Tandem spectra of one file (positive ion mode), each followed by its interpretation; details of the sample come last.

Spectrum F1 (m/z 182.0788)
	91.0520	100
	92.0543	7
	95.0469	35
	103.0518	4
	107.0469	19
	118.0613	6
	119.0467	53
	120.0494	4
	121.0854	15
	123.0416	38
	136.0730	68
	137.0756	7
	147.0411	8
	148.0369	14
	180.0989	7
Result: Losses from the precursor: CH2O2 to 136.0730, C2H5NO2 to 107.0469. Main product ions: 136.0730 C8H10NO+, 123.0416 C7H7O2+, 119.0467 C8H7O+, 107.0469 C7H7O+, 95.0469 C6H7O+, 91.0520 C7H7+. Likely Tyrosine, NC(Cc1ccc(O)cc1)C(=O)O (C9H11NO3, [M+H]+). Likely class: Carboxylic acids and derivatives. Confidence 0.90. RT = 20 s.
Possible structures for C9H11NO3 [M+H]+ (probability): Tyrosine, NC(Cc1ccc(O)cc1)C(=O)O, p=90%; none of these, p=10%

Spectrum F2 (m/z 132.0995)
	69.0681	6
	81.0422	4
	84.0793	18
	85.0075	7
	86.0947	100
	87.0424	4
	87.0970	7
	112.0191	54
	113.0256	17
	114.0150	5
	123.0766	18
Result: Losses from the precursor: CH2O2 to 86.0947. Main product ions: 87.0424 C4H7O2+, 86.0947 C5H12N+, 84.0793 C5H10N+, 69.0681 C5H9+. Likely formula C6H13NO2 ([M+H]+, ion C6H14NO2+). Confidence 0.85. RT = 21 s.
Possible structures for C6H13NO2 [M+H]+ (probability): Leucine, CC(C)CC(N)C(=O)O, p=17%; Isoleucine, CCC(C)C(N)C(=O)O, p=8%; Norleucine, CCCCC(N)C(=O)O, p=6%; none of these, p=69%

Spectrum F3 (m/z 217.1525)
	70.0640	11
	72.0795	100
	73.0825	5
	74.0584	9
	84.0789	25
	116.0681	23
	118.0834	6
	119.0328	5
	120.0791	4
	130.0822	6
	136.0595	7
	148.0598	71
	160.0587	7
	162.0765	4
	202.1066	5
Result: Fragments: 84.0789 C5H10N+, 72.0795 C4H10N+. Likely formula C10H20N2O3 ([M+H]+, ion C10H21N2O3+). Confidence 0.76. RT = 24 s

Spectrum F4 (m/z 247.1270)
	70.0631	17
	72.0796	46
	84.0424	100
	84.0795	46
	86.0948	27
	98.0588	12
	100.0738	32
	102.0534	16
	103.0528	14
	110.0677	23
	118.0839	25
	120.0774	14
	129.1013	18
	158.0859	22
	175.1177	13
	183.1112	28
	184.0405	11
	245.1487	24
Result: Losses from the precursor: CH2O2 + H2O to 183.1112, C5H7NO3 to 118.0839. Peaks explained: 183.1112 C9H15N2O2+, 100.0738 C5H10NO+, 86.0948 C5H12N+, 84.0795 C5H10N+, 84.0424 C4H6NO+, 72.0796 C4H10N+. Tentative composition C10H19N2O5+. Confidence 0.78. RT = 27 s.
Possible structures for C10H18N2O5 [M+H]+ (probability): gamma-glutamylvaline, CC(C)C(NC(=O)CCC(N)C(=O)O)C(=O)O, p=14%; 2-amino-5-[[(1S)-1-carboxybutyl]amino]-5-oxopentanoic acid, CCCC(NC(=O)CCC(N)C(=O)O)C(=O)O, p=13%; 4-amino-5-[[(1S)-1-carboxybutyl]amino]-5-oxopentanoic acid, CCCC(NC(=O)C(N)CCC(=O)O)C(=O)O, p=5%; H-glu-val-oh, CC(C)C(NC(=O)C(N)CCC(=O)O)C(=O)O, p=5%; none of these, p=63%

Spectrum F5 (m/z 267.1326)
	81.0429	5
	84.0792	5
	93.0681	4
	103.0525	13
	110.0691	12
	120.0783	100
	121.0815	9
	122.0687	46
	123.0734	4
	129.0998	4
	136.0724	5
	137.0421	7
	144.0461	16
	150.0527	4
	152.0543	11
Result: Tentatively H-Thr-Phe-OH, CC(O)C(N)C(=O)NC(Cc1ccccc1)C(=O)O or a related isomer (C13H18N2O4, [M+H]+). This scan alone may not settle the call. Confidence 0.52. RT = 27 s.
Possible structures for C13H18N2O4 [M+H]+ (probability): H-Thr-Phe-OH, CC(O)C(N)C(=O)NC(Cc1ccccc1)C(=O)O, p=17%; none of these, p=83%

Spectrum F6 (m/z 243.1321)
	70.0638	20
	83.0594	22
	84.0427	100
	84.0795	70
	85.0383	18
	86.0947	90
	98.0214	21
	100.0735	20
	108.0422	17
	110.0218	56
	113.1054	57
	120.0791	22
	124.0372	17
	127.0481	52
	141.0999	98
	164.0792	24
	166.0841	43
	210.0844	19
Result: Ion formula C11H19N2O4+; adduct and structure open. This scan alone may not settle the call. Confidence 0.97. RT = 33 s

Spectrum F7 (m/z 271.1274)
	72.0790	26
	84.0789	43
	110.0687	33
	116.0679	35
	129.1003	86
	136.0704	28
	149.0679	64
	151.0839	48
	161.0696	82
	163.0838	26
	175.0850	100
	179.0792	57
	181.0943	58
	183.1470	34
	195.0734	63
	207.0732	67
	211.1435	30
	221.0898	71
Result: Fragment formulas: 175.0850 C10H11N2O+, 161.0696 C9H9N2O+, 129.1003 C6H13N2O+. Tentative composition C12H19N2O5+. Confidence 0.53. RT = 48 s

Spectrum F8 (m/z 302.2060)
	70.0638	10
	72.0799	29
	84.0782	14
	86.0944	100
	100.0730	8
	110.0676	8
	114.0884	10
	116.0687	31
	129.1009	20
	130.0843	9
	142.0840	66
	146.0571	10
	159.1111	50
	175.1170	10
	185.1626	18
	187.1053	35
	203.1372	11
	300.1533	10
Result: Main product ions: 159.1111 C7H15N2O2+, 142.0840 C7H12NO2+, 86.0944 C5H12N+. Tentative composition C14H28N3O4+. Confidence 0.84. RT = 54 s.
Possible structures for C14H27N3O4 [M+H]+ (probability): Leu-Val-Ala, CC(C)CC(N)C(=O)NC(C(=O)NC(C)C(=O)O)C(C)C, p=14%; Ile-Gly-Ile, CCC(C)C(N)C(=O)NCC(=O)NC(C(=O)O)C(C)CC, p=10%; Val-Ile-Ala, CCC(C)C(NC(=O)C(N)C(C)C)C(=O)NC(C)C(=O)O, p=9%; Ala-Val-Ile, CCC(C)C(NC(=O)C(NC(=O)C(C)N)C(C)C)C(=O)O, p=5%; none of these, p=62%

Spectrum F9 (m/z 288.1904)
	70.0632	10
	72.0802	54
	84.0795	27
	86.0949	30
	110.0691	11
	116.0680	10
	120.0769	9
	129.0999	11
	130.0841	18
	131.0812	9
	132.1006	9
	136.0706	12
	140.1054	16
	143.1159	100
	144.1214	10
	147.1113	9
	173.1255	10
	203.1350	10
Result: Fragment formulas: 143.1159 C7H15N2O+, 140.1054 C8H14NO+, 130.0841 C6H12NO2+, 86.0949 C5H12N+, 84.0795 C5H10N+, 72.0802 C4H10N+. Tentative composition C13H26N3O4+. Confidence 0.53. RT = 55 s.
Possible structures for C13H25N3O4 [M+H]+ (probability): Gly-Ile-Val, CCC(C)C(NC(=O)CN)C(=O)NC(C(=O)O)C(C)C, p=15%; Leu-Gly-Val, CC(C)CC(N)C(=O)NCC(=O)NC(C(=O)O)C(C)C, p=7%; Gly-Leu-Val, CC(C)CC(NC(=O)CN)C(=O)NC(C(=O)O)C(C)C, p=5%; none of these, p=73%

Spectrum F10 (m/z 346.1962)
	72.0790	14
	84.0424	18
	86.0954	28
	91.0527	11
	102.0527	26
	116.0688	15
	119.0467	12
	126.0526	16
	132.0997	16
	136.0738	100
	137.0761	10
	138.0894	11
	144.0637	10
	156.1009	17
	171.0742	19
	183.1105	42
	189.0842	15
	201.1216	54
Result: Assigned ions: 201.1216 C9H17N2O3+, 183.1105 C9H15N2O2+, 171.0742 C7H11N2O3+, 136.0738 C8H10NO+, 102.0527 C4H8NO2+, 86.0954 C5H12N+. Tentatively Glu-Val-Val, CC(C)C(NC(=O)C(NC(=O)C(N)CCC(=O)O)C(C)C)C(=O)O or a related isomer (C15H27N3O6, [M+H]+). Confidence 0.50. RT = 56 s.
Possible structures for C15H27N3O6 [M+H]+ (probability): Glu-Val-Val, CC(C)C(NC(=O)C(NC(=O)C(N)CCC(=O)O)C(C)C)C(=O)O, p=41%; Val-Glu-Val, CC(C)C(N)C(=O)NC(CCC(=O)O)C(=O)NC(C(=O)O)C(C)C, p=5%; none of these, p=54%

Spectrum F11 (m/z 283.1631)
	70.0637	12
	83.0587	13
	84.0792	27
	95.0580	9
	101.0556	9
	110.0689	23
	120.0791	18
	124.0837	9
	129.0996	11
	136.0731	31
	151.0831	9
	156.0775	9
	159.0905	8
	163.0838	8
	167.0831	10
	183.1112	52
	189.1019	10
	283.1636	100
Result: Tentative composition C14H23N2O4+. This scan alone may not settle the call. Confidence 0.64. RT = 62 s

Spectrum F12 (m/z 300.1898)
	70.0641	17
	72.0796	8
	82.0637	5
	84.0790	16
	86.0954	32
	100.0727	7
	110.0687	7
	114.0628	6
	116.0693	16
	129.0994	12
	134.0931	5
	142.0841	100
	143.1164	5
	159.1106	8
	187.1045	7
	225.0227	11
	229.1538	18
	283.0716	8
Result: Small ions: 86.0954 C5H12N+, 84.0790 C5H10N+, 70.0641 C4H8N+. Tentative formulas, best first: C14H26N3O4+ 0.29. RT = 67 s

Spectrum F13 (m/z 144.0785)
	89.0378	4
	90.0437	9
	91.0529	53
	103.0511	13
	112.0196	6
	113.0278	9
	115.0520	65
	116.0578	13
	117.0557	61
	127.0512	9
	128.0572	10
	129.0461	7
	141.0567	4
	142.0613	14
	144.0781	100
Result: Losses from the precursor: NH3 to 127.0512. Small ions: 89.0378 C7H5+. RT = 69 s

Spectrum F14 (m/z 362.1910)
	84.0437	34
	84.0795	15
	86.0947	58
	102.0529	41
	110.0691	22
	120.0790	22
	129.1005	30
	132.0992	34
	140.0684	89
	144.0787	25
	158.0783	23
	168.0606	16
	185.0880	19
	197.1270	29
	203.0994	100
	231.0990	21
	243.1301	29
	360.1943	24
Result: Main product ions: 203.0994 C8H15N2O4+, 140.0684 C7H10NO2+, 132.0992 C6H14NO2+, 102.0529 C4H8NO2+, 86.0947 C5H12N+, 84.0437 C4H6NO+. Likely formula C15H27N3O7 ([M+H]+, ion C15H28N3O7+). Confidence 0.71. RT = 73 s

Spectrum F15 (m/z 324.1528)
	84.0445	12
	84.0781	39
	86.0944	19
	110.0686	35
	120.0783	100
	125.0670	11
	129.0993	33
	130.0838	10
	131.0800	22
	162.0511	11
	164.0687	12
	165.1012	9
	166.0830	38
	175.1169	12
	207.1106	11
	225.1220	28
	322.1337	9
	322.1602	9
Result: Tentatively Ser-Ala-Phe, CC(NC(=O)C(N)CO)C(=O)NC(Cc1ccccc1)C(=O)O or a related isomer (C15H21N3O5, [M+H]+). This scan alone may not settle the call. Confidence 0.51. RT = 77 s.
Possible structures for C15H21N3O5 [M+H]+ (probability): Ser-Ala-Phe, CC(NC(=O)C(N)CO)C(=O)NC(Cc1ccccc1)C(=O)O, p=10%; Ala-Ser-Phe, CC(N)C(=O)NC(CO)C(=O)NC(Cc1ccccc1)C(=O)O, p=5%; none of these, p=85%

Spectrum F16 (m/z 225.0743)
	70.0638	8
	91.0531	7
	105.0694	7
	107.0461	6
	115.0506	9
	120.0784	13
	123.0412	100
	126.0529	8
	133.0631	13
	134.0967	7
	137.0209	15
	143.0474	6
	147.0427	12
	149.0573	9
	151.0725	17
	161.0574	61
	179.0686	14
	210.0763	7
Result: Losses from the precursor: CH2O2 to 179.0686, CH2O2 + H2O to 161.0574, C2H2O3 to 151.0725. Fragment formulas: 179.0686 C10H11O3+, 161.0574 C10H9O2+, 151.0725 C9H11O2+, 147.0427 C9H7O2+, 137.0209 C7H5O3+, 133.0631 C9H9O+. Likely formula C11H12O5 ([M+H]+, ion C11H13O5+). Confidence 0.85. RT = 80 s

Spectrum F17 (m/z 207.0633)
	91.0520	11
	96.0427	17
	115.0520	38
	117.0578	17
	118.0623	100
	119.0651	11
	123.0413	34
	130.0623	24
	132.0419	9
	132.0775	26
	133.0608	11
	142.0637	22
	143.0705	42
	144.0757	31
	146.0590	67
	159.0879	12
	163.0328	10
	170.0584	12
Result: Tentative composition C11H11O4+. This ion alone may not settle the call. RT = 81 s

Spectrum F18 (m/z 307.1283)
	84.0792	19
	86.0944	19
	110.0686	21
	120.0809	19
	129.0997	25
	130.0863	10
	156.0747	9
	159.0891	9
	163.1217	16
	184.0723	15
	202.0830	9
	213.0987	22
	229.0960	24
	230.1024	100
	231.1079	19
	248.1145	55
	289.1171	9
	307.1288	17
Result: Tentative composition C15H19N2O5+. This ion alone may not settle the call. Confidence 0.51. RT = 85 s

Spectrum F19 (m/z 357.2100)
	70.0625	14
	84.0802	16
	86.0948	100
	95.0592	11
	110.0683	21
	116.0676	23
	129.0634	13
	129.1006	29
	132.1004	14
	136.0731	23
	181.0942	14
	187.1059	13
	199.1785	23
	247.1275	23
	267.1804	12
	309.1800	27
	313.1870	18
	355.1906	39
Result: Small ions: 95.0592 C5H7N2+, 86.0948 C5H12N+, 84.0802 C5H10N+. RT = 86 s

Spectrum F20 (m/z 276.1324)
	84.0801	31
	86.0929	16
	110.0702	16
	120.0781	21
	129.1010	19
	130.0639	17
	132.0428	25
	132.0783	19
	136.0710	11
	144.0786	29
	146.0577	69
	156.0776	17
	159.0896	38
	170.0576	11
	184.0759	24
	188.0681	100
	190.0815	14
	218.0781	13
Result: Tentatively Alanyl-tryptophan, CC(N)C(=O)NC(Cc1c[nH]c2ccccc12)C(=O)O or a related isomer (C14H17N3O3, [M+H]+). This scan alone may not settle the call. Confidence 0.51. RT = 93 s.
Possible structures for C14H17N3O3 [M+H]+ (probability): Alanyl-tryptophan, CC(N)C(=O)NC(Cc1c[nH]c2ccccc12)C(=O)O, p=33%; none of these, p=67%

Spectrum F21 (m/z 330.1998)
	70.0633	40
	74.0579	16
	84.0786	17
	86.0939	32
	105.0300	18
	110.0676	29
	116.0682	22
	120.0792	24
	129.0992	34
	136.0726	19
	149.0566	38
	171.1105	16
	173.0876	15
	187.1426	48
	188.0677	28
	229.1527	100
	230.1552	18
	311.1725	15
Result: Peaks explained: 229.1527 C11H21N2O3+, 187.1426 C9H19N2O2+, 70.0633 C4H8N+. Tentative composition C15H28N3O5+. Confidence 0.53. RT = 94 s.
Possible structures for C15H27N3O5 [M+H]+ (probability): Thr-Pro-Ile, CCC(C)C(NC(=O)C1CCCN1C(=O)C(N)C(C)O)C(=O)O, p=22%; Thr-Pro-Leu, CC(C)CC(NC(=O)C1CCCN1C(=O)C(N)C(C)O)C(=O)O, p=7%; Thr-Ile-Pro, CCC(C)C(NC(=O)C(N)C(C)O)C(=O)N1CCCC1C(=O)O, p=4%; none of these, p=67%

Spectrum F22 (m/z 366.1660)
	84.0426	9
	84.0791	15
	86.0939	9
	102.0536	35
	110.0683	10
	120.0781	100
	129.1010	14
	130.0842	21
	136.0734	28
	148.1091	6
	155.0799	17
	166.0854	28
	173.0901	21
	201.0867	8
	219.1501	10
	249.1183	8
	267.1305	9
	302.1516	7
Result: Fragment formulas: 166.0854 C9H12NO2+, 102.0536 C4H8NO2+. Tentatively Glu-Ala-Phe, CC(NC(=O)C(N)CCC(=O)O)C(=O)NC(Cc1ccccc1)C(=O)O or a related isomer (C17H23N3O6, [M+H]+). Confidence 0.58. RT = 103 s.
Possible structures for C17H23N3O6 [M+H]+ (probability): Glu-Ala-Phe, CC(NC(=O)C(N)CCC(=O)O)C(=O)NC(Cc1ccccc1)C(=O)O, p=58%; none of these, p=42%

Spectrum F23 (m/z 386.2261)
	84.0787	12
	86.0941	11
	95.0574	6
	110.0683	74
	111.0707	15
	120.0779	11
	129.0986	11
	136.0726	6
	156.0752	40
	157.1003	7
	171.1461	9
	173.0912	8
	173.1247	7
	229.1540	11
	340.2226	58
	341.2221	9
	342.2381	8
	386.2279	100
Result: Tentative composition C18H32N3O6+. This scan alone may not settle the call. RT = 107 s

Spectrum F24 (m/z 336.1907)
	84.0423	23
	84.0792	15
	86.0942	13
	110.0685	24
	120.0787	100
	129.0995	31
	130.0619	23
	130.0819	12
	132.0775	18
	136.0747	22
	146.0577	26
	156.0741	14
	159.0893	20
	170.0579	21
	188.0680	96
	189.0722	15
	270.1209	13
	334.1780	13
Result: Likely formula C17H25N3O4 ([M+H]+, ion C17H26N3O4+). This scan alone may not settle the call. Confidence 0.87. RT = 110 s.
Possible structures for C17H25N3O4 [M+H]+ (probability): Phe-Ala-Val, CC(NC(=O)C(N)Cc1ccccc1)C(=O)NC(C(=O)O)C(C)C, p=7%; CC(=O)NC(Cc1ccccc1)C(=O)NC(CCCCN)C(=O)O, p=3%; none of these, p=90%

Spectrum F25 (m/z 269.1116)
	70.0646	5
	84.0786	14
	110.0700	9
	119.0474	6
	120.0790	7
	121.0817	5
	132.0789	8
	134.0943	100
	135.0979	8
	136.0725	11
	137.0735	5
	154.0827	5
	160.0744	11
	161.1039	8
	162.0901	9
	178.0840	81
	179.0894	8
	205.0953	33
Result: Losses from the precursor: CH2O2 + H2O to 205.0953. Assigned ions: 205.0953 C11H13N2O2+, 178.0840 C10H12NO2+, 134.0943 C9H12N+, 84.0786 C5H10N+. Likely formula C12H16N2O5 ([M+H]+, ion C12H17N2O5+). Confidence 0.89. RT = 113 s.
Possible structures for C12H16N2O5 [M+H]+ (probability): NC(CCCCn1c(C=O)ccc1C(=O)O)C(=O)O (in silico), p=19%; none of these, p=81%

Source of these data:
Species: Homo sapiens
Instrument: maXis
Run details: material: homogenized human fecal material; method: positive polarity, maXis Q-TOF
Project: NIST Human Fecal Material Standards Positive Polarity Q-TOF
